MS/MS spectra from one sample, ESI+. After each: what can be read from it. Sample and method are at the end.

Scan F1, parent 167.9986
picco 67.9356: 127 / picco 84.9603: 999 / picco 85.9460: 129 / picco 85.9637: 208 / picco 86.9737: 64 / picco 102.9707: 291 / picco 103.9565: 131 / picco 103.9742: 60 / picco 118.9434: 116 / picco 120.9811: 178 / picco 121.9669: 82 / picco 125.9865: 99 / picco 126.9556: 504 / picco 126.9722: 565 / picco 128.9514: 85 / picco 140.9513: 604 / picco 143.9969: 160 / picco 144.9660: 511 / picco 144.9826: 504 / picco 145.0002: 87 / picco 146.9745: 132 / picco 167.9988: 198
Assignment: Likely inorganic or metal-containing ion. Observed at 14.4 min.

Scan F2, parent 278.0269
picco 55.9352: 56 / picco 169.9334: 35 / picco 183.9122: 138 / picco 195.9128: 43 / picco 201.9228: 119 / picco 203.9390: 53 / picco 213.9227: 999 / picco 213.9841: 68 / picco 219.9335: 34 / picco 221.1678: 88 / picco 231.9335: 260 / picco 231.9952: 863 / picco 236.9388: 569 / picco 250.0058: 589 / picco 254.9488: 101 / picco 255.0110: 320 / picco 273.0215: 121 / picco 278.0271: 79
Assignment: Likely inorganic or metal-containing ion. Observed at 14.4 min.

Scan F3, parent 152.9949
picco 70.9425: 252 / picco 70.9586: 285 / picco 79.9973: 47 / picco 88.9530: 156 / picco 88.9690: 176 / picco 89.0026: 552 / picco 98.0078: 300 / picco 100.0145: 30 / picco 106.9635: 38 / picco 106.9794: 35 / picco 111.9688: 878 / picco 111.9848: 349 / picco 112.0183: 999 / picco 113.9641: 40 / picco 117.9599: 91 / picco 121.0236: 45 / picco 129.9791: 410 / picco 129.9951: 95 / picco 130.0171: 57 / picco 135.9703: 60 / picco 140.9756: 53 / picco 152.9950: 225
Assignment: Likely inorganic or metal-containing ion. A better scan would help confirm this. Observed at 14.5 min.

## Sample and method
Method: laboratory 8
Run type: blank
Data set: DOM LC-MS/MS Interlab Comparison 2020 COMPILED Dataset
